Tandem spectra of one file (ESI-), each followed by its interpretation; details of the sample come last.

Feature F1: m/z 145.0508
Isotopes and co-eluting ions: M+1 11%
64.0181;0.05 C4H2N-,
65.0133;0.08 C3HN2-,
77.0131;0.13 C4HN2-,
91.0287;0.04,
118.0398;1.00 C6H4N3-,
145.0510;0.47 precursor
Interpretation: Ion C7H5N4-, likely [M-H]- of C7H6N4; structure open. Confidence 0.81. RT = 20.0 min Collision energy 35.

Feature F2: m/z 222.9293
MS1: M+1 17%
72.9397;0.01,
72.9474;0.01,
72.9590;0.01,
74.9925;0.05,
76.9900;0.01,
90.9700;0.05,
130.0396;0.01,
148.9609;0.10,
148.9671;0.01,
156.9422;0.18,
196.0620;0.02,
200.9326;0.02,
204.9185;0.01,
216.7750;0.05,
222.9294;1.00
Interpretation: Likely inorganic or metal-containing ion. Confidence 0.80. RT = 20.0 min Collision energy 35.

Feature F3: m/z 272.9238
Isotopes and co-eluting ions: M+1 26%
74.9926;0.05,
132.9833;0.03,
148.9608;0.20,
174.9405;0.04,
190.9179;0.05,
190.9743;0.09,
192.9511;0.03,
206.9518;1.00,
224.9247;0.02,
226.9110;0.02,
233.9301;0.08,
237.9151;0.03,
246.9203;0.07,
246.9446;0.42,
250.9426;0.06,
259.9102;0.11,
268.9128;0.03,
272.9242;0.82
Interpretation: Likely inorganic or metal-containing ion. Confidence 0.80. RT = 20.0 min Collision energy 35.

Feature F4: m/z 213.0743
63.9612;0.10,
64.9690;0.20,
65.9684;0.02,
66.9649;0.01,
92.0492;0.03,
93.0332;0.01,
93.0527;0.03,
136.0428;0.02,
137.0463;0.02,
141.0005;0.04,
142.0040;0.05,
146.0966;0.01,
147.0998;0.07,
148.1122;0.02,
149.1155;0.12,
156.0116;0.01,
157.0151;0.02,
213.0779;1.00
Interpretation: Low-mass fragments fit 92.0492 C6H6N-. The spectrum may be mixed. RT = 20.0 min Collision energy 35.

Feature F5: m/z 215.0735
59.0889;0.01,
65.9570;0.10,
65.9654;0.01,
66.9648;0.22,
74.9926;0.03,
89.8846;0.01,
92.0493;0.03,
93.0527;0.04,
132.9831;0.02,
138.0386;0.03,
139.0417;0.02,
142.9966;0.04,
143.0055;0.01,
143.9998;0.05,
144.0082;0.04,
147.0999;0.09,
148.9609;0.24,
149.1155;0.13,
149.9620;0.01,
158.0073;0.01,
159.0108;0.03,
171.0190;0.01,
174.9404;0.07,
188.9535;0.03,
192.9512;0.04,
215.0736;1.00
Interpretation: Not annotated. RT = 20.0 min Collision energy 35.

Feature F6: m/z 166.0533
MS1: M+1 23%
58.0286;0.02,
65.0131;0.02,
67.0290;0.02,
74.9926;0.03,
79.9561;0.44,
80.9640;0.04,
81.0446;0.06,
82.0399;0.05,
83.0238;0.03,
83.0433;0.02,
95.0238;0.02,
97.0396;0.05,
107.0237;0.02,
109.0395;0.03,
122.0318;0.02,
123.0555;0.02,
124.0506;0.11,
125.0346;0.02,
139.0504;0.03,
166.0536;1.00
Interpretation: Low-mass fragments fit 58.0286 C2H4NO-. RT = 20.0 min Collision energy 35.

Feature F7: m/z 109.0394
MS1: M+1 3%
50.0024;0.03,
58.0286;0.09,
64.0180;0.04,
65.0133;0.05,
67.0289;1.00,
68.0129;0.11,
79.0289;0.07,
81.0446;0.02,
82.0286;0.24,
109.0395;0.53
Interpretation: Precursor loses HCN to 82.0286, C2H2O to 67.0289. Low-mass fragments fit 82.0286 C4H4NO-, 79.0289 C4H3N2-, 68.0129 C3H2NO-, 67.0289 C3H3N2-. RT = 20.0 min Collision energy 35.

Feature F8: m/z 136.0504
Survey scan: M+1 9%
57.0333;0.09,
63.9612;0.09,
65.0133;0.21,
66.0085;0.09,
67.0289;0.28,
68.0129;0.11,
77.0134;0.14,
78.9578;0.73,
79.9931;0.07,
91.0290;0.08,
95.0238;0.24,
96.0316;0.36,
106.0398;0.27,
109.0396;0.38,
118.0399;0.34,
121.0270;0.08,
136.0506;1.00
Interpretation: Precursor loses HCN to 109.0396, CH2O to 106.0398, CH3NO to 91.0290. Low-mass fragments fit 109.0396 C5H5N2O-, 95.0238 C4H3N2O-, 91.0290 C5H3N2-, 68.0129 C3H2NO-, 67.0289 C3H3N2-, 57.0333 C3H5O-. RT = 20.1 min Collision energy 35.

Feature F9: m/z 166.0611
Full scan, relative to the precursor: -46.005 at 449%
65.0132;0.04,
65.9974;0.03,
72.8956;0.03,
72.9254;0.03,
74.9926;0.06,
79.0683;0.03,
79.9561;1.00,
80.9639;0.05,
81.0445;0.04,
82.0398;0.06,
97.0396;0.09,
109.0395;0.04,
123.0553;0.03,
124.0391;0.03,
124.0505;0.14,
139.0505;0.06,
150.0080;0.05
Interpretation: Precursor loses C2H2O to 124.0505. Low-mass fragments fit 97.0396 C4H5N2O-, 82.0398 C3H4N3-. RT = 20.1 min Collision energy 35.

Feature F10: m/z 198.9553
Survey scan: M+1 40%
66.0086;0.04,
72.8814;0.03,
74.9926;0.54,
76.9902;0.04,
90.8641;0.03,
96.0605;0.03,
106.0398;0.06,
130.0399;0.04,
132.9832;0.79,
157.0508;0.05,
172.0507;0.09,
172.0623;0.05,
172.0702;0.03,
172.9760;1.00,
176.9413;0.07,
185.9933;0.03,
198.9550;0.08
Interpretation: Likely inorganic or metal-containing ion. Confidence 0.80. RT = 20.1 min Collision energy 35.

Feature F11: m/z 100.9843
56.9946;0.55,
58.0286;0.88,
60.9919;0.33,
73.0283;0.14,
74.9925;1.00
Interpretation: Precursor loses CO2 to 56.9946. The spectrum may be mixed. RT = 20.1 min Collision energy 35.

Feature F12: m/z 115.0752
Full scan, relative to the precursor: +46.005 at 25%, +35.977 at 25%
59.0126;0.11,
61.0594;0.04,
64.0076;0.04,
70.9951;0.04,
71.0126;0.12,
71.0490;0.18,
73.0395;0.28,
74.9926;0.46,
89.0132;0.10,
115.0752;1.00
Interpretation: Precursor loses C4H8 to 59.0126. Low-mass fragments fit 73.0395 C2H5N2O-, 71.0126 C3H3O2-, 59.0126 C2H3O2-. RT = 20.2 min Collision energy 35.

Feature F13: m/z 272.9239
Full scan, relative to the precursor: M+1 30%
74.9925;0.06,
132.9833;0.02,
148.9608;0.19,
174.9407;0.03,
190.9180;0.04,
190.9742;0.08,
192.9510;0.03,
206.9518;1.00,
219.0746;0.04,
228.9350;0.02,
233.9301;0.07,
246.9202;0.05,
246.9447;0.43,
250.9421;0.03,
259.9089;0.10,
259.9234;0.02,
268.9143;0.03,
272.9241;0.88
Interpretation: Likely inorganic or metal-containing ion. Confidence 0.80. RT = 20.2 min Collision energy 35.

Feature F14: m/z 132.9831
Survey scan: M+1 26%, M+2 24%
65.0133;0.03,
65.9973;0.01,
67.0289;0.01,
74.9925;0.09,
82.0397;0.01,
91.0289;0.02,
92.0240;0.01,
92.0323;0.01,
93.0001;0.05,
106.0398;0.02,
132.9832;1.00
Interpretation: Not annotated. RT = 20.2 min Collision energy 35.

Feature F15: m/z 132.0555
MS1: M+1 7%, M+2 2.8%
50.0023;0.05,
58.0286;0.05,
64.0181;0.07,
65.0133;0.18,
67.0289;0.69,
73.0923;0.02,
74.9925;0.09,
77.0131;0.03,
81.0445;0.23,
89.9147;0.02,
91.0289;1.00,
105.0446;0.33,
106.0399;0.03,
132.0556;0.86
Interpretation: Precursor loses HCN to 105.0446. Low-mass fragments fit 105.0446 C6H5N2-, 91.0289 C5H3N2-, 64.0181 C4H2N-. RT = 20.2 min Collision energy 35.

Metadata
Mass spectrometer: Q Exactive
Preparation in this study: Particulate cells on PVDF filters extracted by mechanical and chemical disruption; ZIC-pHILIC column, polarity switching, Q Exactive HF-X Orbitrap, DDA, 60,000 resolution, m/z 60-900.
Dose: 90 nM
Treatment: 13C7,15N-labelled homarine
Setting: Puget Sound seawater, 8 m depth, summer
Time: 96 hours
Material: marine particulate matter on filter
Latitude and longitude as deposited: 48.15 N, 123.01 W
Method: HILIC negative mode DDA
Project: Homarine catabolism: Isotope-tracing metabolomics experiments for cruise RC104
